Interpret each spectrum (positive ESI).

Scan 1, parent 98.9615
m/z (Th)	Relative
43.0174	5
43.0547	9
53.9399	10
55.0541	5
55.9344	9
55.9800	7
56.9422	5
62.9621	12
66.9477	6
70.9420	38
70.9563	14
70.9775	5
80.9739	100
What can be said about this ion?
Likely inorganic or metal-containing ion. Estimated probability 0.80.

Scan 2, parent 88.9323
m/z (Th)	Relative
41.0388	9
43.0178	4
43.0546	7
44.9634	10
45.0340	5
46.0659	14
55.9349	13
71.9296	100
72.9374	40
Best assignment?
Likely inorganic or metal-containing ion. Estimated probability 0.80.

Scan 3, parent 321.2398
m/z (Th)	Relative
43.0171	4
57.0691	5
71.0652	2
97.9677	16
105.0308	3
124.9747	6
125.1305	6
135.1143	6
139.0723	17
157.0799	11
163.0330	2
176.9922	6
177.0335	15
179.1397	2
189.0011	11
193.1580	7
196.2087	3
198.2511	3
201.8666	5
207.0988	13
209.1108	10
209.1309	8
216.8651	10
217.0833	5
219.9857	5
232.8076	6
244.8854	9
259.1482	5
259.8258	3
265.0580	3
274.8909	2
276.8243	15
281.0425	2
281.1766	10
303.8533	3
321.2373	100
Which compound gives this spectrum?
By mass alone: 57.0691 C4H9+, 43.0171 C2H3O+.

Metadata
Organism or sample type: Homo sapiens
Instrument: 6545 Q-TOF LC/MS
Title: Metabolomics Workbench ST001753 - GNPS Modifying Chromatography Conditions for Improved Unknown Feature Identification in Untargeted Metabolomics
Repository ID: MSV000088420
